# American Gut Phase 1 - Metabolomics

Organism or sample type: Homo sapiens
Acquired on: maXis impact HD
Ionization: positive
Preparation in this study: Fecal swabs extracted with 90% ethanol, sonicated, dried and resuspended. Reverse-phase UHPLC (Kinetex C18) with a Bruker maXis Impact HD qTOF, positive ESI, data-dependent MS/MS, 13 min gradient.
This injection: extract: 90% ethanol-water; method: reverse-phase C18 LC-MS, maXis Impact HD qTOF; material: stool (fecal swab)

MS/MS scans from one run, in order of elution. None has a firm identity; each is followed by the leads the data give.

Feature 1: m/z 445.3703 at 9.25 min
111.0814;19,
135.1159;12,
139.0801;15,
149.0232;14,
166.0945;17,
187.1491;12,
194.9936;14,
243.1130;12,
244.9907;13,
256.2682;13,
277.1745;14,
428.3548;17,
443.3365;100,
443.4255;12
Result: Tentative composition C29H49O3+. A better scan would help confirm this.

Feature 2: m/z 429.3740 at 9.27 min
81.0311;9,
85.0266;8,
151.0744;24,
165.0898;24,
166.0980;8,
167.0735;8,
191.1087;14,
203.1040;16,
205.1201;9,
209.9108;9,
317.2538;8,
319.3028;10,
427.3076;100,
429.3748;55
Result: The ion is C29H49O2+. A better scan would help confirm this.

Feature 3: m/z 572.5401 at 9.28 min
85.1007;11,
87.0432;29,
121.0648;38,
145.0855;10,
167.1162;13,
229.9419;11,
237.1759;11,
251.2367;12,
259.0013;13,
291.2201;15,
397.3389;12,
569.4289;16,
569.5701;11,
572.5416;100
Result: Tentative composition C38H70NO2+.

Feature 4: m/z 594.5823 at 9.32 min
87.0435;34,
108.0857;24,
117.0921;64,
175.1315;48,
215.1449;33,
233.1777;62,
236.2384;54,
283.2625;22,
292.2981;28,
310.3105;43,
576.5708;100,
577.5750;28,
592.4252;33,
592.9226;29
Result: Tentative composition C38H76NO3+.

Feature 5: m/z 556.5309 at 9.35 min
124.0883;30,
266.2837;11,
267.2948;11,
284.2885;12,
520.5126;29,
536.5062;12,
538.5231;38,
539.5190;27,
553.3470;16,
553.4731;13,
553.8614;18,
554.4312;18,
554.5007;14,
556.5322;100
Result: The ion is C34H70NO4+. A better scan would help confirm this.

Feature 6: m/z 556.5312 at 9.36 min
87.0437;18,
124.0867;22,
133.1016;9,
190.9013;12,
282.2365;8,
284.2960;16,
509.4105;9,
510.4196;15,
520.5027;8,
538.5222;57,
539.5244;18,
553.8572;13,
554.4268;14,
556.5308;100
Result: Tentative composition C34H70NO4+.

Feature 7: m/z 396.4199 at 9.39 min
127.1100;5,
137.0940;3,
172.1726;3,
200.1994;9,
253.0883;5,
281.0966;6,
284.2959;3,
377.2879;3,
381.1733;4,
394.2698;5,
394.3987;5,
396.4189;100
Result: Tentative composition C26H54NO+. A better scan would help confirm this.

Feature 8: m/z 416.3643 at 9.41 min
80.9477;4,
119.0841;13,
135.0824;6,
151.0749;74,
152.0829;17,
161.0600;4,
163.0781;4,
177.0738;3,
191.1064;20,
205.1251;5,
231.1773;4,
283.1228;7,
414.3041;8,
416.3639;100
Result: Tentative formulas, best first: C24H51NO2P+ (score 0.08, explains 43%).

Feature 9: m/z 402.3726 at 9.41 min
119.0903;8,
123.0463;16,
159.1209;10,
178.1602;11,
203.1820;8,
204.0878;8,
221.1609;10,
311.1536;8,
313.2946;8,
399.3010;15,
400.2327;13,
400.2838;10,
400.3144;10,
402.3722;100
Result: Tentative composition C27H48NO+. A better scan would help confirm this.

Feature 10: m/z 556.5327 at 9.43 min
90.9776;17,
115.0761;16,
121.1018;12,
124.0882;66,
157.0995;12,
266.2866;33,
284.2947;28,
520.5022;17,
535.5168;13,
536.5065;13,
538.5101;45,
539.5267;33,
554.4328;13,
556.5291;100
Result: The ion is C34H70NO4+. A better scan would help confirm this.

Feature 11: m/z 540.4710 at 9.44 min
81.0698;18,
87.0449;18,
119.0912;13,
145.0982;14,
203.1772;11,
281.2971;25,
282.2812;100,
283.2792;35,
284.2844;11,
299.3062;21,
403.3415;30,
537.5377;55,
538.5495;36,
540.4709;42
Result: Tentative composition C34H63NNaO2+. This ion alone may not settle the call.

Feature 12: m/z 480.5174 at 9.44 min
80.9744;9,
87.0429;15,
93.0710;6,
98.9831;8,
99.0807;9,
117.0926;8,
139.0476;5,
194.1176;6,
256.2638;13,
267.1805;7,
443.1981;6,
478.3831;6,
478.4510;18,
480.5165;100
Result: Small ions: 99.0807 C6H11O+, 87.0429 C4H7O2+.

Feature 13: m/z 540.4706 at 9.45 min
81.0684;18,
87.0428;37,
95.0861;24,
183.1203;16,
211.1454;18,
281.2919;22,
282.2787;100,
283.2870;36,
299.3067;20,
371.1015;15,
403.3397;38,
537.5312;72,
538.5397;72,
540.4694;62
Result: Small ions: 95.0861 C7H11+.

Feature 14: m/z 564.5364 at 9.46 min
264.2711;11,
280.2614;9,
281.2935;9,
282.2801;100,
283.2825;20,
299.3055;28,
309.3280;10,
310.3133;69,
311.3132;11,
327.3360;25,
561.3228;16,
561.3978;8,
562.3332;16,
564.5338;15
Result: Likely the lipid Cer 36:2;O2 (C36H69NO3, [M+H]+).

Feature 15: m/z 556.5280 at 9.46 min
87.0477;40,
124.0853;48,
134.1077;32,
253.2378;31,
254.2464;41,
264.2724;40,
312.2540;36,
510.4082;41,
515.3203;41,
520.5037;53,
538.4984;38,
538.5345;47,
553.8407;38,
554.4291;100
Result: The ion is C34H70NO4+. A better scan would help confirm this. Some main peaks are unassigned, so the spectrum may be mixed.

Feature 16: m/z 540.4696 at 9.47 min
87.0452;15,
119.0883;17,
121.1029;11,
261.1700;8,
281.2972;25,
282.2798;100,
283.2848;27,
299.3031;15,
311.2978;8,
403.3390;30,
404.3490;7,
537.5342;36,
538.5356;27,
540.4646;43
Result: No annotation.

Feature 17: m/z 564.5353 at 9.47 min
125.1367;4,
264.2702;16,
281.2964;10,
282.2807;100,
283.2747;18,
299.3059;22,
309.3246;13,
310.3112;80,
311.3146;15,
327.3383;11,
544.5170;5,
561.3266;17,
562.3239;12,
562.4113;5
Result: Tentative composition C36H70NO3+.

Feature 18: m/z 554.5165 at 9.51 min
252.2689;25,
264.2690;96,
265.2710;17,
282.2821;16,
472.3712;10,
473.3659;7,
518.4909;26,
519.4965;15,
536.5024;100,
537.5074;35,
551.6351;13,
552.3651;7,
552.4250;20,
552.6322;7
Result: A weak lead: Cer 34:1;O3, C34H67NO4, [M+H]+. A better scan would help confirm this. Confidence 0.69.
Peak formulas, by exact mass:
- 536.5024 C34H66NO3+ loss of H2O
- 518.4909 C34H64NO2+ loss of 2 H2O
- 264.2690 C18H34N+
- 252.2689 C17H34N+

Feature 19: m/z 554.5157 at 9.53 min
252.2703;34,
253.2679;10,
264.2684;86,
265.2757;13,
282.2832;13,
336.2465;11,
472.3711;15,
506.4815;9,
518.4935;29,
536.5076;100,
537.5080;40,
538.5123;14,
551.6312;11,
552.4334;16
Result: The ion is C34H68NO4+. A better scan would help confirm this.

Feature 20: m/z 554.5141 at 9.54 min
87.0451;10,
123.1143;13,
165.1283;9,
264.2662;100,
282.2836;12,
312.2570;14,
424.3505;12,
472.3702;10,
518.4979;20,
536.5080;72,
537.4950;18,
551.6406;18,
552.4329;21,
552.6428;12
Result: The ion is C34H68NO4+.

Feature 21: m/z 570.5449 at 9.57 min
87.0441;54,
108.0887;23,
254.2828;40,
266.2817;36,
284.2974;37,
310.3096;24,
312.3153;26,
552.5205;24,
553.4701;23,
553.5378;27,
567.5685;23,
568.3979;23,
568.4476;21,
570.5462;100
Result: Tentative composition C35H72NO4+.

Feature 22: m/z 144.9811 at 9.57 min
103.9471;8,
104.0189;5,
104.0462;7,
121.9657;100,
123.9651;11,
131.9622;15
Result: Likely inorganic or metal-containing ion. Confidence 0.80.

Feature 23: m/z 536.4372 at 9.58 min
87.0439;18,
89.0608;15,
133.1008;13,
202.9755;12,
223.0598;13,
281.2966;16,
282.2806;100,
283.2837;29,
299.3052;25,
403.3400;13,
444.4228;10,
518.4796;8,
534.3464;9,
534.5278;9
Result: Small ions: 133.1008 C10H13+, 87.0439 C4H7O2+.

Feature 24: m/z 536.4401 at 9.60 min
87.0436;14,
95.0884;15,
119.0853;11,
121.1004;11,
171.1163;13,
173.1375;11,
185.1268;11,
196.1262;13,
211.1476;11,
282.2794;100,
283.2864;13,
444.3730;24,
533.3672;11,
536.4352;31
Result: Small ions: 171.1163 C13H15+, 121.1004 C9H13+, 119.0853 C9H11+, 87.0436 C4H7O2+.

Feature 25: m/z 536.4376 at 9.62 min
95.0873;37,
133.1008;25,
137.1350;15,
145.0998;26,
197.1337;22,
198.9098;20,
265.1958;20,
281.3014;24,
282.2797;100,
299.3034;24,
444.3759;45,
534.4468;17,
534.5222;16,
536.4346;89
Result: Small ions: 133.1008 C10H13+.

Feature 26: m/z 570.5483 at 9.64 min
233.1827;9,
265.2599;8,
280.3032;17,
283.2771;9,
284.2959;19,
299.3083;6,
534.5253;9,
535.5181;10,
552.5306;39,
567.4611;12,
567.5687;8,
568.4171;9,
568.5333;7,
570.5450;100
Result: The ion is C35H72NO4+. A better scan would help confirm this.

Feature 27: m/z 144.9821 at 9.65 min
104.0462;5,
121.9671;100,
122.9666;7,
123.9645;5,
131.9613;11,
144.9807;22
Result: Likely inorganic or metal-containing ion. Confidence 0.80.

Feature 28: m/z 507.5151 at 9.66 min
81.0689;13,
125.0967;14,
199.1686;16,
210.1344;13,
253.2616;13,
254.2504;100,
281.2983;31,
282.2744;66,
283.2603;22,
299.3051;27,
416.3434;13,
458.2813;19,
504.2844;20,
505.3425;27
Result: Tentative composition C34H67O2+. A better scan would help confirm this. Some main peaks are unassigned, so the spectrum may be mixed.

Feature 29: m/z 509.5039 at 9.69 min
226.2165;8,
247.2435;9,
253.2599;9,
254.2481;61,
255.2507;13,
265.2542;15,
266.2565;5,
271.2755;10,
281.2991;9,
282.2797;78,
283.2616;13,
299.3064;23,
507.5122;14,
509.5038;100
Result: [M+H]+ of C32H64N2O2; probably N-[2-(tetradecanoylamino)ethyl]hexadecanamide, CCCCCCCCCCCCCCCC(=O)NCCNC(=O)CCCCCCCCCCCCC or a near isomer. Confidence 0.73.
Peak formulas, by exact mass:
- 509.5038 C32H65N2O2+ precursor
- 299.3064 C18H39N2O+
- 283.2616 C18H35O2+
- 282.2797 C18H36NO+
- 271.2755 C16H35N2O+
- 254.2481 C16H32NO+
- 226.2165 C14H28NO+
Chance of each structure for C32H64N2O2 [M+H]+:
- 73% N-[2-(tetradecanoylamino)ethyl]hexadecanamide, CCCCCCCCCCCCCCCC(=O)NCCNC(=O)CCCCCCCCCCCCC
- 27% none of these
